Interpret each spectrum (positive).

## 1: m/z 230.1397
58.0657	2	C3H8N+ (loss of C9H8N4)
66.9190	2
82.0655	1	C5H8N+ (loss of C7H8N4)
107.0603	2	C6H7N2+ (loss of C6H9N3)
124.0875	2	C6H10N3+ (loss of C6H6N2)
148.0870	24	C8H10N3+ (loss of C4H6N2)
149.0712	6
172.0870	2	C10H10N3+ (loss of C2H6N2)
189.1133	12	C10H13N4+ (loss of C2H3N)
190.0979	5
230.1403	100	C12H16N5+ (precursor)
Tentative composition C12H16N5+. Retention 706 s.

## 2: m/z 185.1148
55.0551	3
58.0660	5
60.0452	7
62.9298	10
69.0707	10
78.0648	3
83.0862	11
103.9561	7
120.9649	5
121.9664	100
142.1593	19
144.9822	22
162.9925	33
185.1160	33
Likely inorganic or metal-containing ion. This scan alone may not settle the call. Retention 707 s.

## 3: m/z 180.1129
97.0765	8	C5H9N2+ (loss of C4H5NO)
116.9723	28
120.0527	11
120.0808	8	C8H10N+ (loss of CH4N2O)
121.0761	14	C7H9N2+ (loss of C2H5NO)
124.0875	11	C6H10N3+ (loss of C3H4O)
135.0921	13	C8H11N2+ (loss of CH3NO)
136.0871	8	C7H10N3+ (loss of C2H4O)
137.1078	9	C8H13N2+ (loss of HNCO)
138.0915	37	C8H12NO+ (loss of CH2N2)
138.1028	58	C7H12N3+ (loss of C2H2O)
139.0864	12	C7H11N2O+ (loss of C2H3N)
139.0972	9
139.9879	10
140.0682	14
153.9807	8
155.9747	38
156.9752	19
162.1021	18	C9H12N3+ (loss of H2O)
162.1274	10
163.0865	10	C9H11N2O+ (loss of NH3)
180.1132	100	C9H14N3O+ (precursor)
Likely formula C9H13N3O ([M+H]+, ion C9H14N3O+). Retention 707 s.

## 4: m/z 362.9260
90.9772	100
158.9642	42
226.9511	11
Reads as salt cluster ion (C5H5O10Na6+). Retention 707 s.

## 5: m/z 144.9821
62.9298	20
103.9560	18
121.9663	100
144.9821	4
Likely inorganic or metal-containing ion. Retention 707 s.

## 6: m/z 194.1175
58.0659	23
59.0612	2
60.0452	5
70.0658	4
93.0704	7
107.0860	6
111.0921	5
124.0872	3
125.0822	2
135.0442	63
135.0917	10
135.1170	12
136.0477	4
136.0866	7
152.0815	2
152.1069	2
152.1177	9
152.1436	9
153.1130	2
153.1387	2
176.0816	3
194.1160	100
Mass differences fit C3H9N to 135.0442. Low-mass fragments fit 135.1170 C10H15+, 135.0917 C8H11N2+, 107.0860 C8H11+, 93.0704 C7H9+. No formula scored well. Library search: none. Retention 708 s.

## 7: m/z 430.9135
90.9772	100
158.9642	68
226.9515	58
Reads as salt cluster ion (C6H6O12Na7+). Retention 708 s.

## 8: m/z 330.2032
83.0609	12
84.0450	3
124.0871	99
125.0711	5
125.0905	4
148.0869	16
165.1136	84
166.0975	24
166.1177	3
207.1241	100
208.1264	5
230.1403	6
Low-mass fragments fit 166.0975 C8H12N3O+, 165.1136 C8H13N4+, 125.0711 C6H9N2O+, 124.0871 C6H10N3+, 83.0609 C4H7N2+. No formula scored well. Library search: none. Retention 708 s.

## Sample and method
Sample origin: Rattus norvegicus
Instrument: Q Exactive
Sample metadata: time: time point 4; latitude and longitude as deposited: 42.06 N, 87.67 W; material: blood plasma; strain: Sprague Dawley; extract: methanol-water methanol-water (4:1); sleep: ad libitum; method: C18 reverse phase, positive mode, Q Exactive; treatment: prebiotic diet (GOS and polydextrose)
Study: ONR Primary - Stool and Plasma
Tags: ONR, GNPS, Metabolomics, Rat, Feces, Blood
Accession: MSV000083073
